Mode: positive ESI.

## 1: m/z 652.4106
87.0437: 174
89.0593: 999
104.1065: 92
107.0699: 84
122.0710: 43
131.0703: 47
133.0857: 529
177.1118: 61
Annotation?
Likely HO-PEG14-OH, OCCOCCOCCOCCOCCOCCOCCOCCOCCOCCOCCOCCOCCOCCO or a close isomer (C28H58O15, [M+NH4]+). Class: Organooxygen compounds. Observed at 417 s.
Possible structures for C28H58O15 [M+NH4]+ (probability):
0.43 HO-PEG14-OH, OCCOCCOCCOCCOCCOCCOCCOCCOCCOCCOCCOCCOCCOCCO
0.57 not listed

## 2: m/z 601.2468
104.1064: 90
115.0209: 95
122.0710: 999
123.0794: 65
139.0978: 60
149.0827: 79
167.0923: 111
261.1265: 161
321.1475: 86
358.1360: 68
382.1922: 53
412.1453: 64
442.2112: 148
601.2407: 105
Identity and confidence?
Best ion formula, uncertain: C25H41N6O7S2+. Observed at 345 s.

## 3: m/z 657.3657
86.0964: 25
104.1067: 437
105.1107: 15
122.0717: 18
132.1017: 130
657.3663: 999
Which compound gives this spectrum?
Best ion formula, uncertain: C28H58NaO15+. This ion alone may not settle the call. Observed at 414 s.

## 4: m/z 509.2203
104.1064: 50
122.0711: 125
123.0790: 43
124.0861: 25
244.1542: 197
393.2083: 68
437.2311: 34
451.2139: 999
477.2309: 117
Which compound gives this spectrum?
Fragments with one fitting formula: 122.0711 C6H8N3+, 104.1064 C5H14NO+. Observed at 360 s.

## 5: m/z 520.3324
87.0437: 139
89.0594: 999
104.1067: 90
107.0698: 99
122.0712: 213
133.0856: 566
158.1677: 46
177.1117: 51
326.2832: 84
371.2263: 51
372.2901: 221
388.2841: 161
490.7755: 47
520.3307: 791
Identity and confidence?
Likely undecaethylene glycol, OCCOCCOCCOCCOCCOCCOCCOCCOCCOCCOCCO (C22H46O12, [M+NH4]+). Class: Organooxygen compounds. Observed at 359 s.
Possible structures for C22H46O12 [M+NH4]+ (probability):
0.82 undecaethylene glycol, OCCOCCOCCOCCOCCOCCOCCOCCOCCOCCOCCO
0.18 not listed

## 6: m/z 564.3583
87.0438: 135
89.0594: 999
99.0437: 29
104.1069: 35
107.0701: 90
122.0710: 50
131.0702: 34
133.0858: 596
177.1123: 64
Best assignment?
Tentatively dodecaethylene glycol, OCCOCCOCCOCCOCCOCCOCCOCCOCCOCCOCCOCCO (C24H50O13, [M+NH4]+). Observed at 397 s.
Possible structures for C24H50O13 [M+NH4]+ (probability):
0.58 dodecaethylene glycol, OCCOCCOCCOCCOCCOCCOCCOCCOCCOCCOCCOCCO
0.42 not listed

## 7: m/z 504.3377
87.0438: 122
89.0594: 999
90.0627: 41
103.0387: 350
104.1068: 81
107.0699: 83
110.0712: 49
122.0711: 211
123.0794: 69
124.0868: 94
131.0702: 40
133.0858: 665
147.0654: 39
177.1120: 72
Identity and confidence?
Likely formula C22H46O11 ([M+NH4]+, ion C22H50NO11+). Observed at 366 s.
Possible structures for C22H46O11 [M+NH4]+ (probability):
0.10 CCOCCOCCOCCOCCOCCOCCOCCOCCOCCOCCO
0.07 OCCOCCOCCOCCOCCCCOCCOCCOCCOCCOCCO
0.83 not listed

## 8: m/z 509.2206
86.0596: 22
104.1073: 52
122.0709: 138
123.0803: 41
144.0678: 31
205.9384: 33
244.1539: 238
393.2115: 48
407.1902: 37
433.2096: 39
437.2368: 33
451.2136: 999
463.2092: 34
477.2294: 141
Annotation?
Fragments with one fitting formula: 122.0709 C6H8N3+, 104.1073 C5H14NO+. Observed at 358 s.

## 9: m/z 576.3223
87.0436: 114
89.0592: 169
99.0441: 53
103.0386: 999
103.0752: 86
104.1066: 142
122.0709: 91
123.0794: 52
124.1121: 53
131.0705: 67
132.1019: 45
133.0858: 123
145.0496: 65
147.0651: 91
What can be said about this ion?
Peaks explained: 103.0386 C4H7O3+, 89.0592 C4H9O2+. Likely formula C24H46O14 ([M+NH4]+, ion C24H50NO14+). Class: Carboxylic acids and derivatives. Observed at 410 s.
Possible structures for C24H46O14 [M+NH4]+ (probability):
0.27 COC(=O)CCOCCOCCOCCOCCOCCOCCOCCOCCOCCOCC(=O)O
0.14 O=CCOCCOCCOCCOCCOCCOCCOCCOCCOCCOCCOCC(=O)O
0.14 CC(=O)OCCOCCOCCOCCOCCOCCOCCOCCOCCOCCOCC(=O)O
0.04 COC(=O)COCCOCCOCCOCCOCCOCCOCCOCCOCCOCC(=O)OC
0.41 not listed

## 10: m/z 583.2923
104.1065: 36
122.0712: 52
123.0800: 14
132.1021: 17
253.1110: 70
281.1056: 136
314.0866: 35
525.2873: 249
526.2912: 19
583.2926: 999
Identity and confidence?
Fragments with one fitting formula: 132.1021 C6H14NO2+, 104.1065 C5H14NO+. Observed at 371 s.

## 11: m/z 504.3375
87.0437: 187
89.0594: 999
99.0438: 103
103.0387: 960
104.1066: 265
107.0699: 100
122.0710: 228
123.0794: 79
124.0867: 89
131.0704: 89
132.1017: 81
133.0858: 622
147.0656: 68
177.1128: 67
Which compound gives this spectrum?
Best ion formula, uncertain: C22H50NO11+. Observed at 357 s.

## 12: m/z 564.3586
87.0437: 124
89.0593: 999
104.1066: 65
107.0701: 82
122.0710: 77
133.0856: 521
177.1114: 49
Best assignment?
Peaks explained: 133.0856 C6H13O3+, 89.0593 C4H9O2+. Tentatively dodecaethylene glycol, OCCOCCOCCOCCOCCOCCOCCOCCOCCOCCOCCOCCO (C24H50O13, [M+NH4]+). Observed at 403 s.
Possible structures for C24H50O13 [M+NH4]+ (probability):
0.58 dodecaethylene glycol, OCCOCCOCCOCCOCCOCCOCCOCCOCCOCCOCCOCCO
0.42 not listed

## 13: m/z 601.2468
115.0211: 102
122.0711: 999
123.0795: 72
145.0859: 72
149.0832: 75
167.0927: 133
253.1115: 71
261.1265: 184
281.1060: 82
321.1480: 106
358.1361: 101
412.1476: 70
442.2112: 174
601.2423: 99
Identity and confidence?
Peaks explained: 442.2112 C19H32N5O5S+, 122.0711 C6H8N3+. Best ion formula, uncertain: C25H41N6O7S2+. Observed at 343 s.

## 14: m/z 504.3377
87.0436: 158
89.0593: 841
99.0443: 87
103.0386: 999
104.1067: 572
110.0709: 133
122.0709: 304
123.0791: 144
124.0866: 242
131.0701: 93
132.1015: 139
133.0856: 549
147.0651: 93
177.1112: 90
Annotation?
Best ion formula, uncertain: C22H50NO11+. Class: Organooxygen compounds. Observed at 344 s.

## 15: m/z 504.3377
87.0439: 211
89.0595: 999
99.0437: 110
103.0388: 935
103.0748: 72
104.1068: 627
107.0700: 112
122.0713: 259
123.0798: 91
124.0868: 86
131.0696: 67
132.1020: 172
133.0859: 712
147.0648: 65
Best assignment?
Best ion formula, uncertain: C22H50NO11+. Observed at 353 s.

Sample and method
Sample origin: Ostreopsis
Mass spectrometer: LTQ Orbitrap Elite
Method: high m/z range
Extract: PPL solid phase extraction at pH 8
Material: culture supernatant
Title: Non-targted LC-MS/MS of Ostreopsis exometabolome from culture PPL extracts and PLTX standard
Tags: Ostreopsis, DOM, exometabolome
